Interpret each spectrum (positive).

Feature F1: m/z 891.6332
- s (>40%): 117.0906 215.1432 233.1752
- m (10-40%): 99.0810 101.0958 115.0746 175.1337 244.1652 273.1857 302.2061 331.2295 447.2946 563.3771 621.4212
Fragments with one fitting formula: 101.0958 C6H13O+, 99.0810 C6H11O+. Eluted at 557 s.

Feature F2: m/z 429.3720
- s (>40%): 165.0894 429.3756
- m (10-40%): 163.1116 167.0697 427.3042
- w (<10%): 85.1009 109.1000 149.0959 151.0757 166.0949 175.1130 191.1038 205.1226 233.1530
Fragments with one fitting formula: 163.1116 C11H15O+, 151.0757 C9H11O2+, 149.0959 C10H13O+, 85.1009 C6H13+. Eluted at 553 s.

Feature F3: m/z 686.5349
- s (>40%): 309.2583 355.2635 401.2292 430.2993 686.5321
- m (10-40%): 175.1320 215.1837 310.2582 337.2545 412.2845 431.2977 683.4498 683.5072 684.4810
Tentative composition C42H72NO6+. Eluted at 555 s.

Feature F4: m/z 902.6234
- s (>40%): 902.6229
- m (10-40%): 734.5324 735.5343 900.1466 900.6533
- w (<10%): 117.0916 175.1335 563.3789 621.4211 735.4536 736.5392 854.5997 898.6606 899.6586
Fragments with one fitting formula: 117.0916 C6H13O2+. Eluted at 555 s.

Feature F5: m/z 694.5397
- s (>40%): 414.2997 [C26H40NO3+]
- m (10-40%): 339.2683 [C24H35O+] 415.3035 691.4669 694.5405 [C44H72NO5+ precursor]
- w (<10%): 76.0395 87.0440 [C4H7O2+] 201.1635 [C15H21+] 321.2550 334.2368 340.2733 412.2866 416.3031 692.4637
Tentative composition C44H72NO5+. This scan alone may not settle the call. Eluted at 554 s.

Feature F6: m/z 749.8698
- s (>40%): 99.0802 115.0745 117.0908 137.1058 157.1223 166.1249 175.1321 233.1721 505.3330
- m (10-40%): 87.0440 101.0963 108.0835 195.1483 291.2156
Fragments with one fitting formula: 157.1223 C9H17O2+, 117.0908 C6H13O2+, 101.0963 C6H13O+, 99.0802 C6H11O+, 87.0440 C4H7O2+. Eluted at 554 s.

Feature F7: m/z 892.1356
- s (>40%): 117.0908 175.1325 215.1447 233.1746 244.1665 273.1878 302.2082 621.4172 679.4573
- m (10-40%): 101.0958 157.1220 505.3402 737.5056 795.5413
Fragments with one fitting formula: 157.1220 C9H17O2+, 117.0908 C6H13O2+, 101.0958 C6H13O+. Eluted at 558 s.

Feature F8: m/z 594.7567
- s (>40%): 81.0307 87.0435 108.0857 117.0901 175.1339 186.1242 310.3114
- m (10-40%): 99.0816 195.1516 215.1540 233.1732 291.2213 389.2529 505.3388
Fragments with one fitting formula: 87.0435 C4H7O2+. Eluted at 558 s.

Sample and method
Organism or sample type: Homo sapiens
Instrument: maXis
Study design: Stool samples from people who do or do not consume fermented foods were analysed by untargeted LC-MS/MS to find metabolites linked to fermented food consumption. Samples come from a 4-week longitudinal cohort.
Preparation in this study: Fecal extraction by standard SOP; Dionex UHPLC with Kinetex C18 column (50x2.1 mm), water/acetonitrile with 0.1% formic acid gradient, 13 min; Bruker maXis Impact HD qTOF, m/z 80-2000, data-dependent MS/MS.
Sample: material: feces
Study: Danone fermentation study
Repository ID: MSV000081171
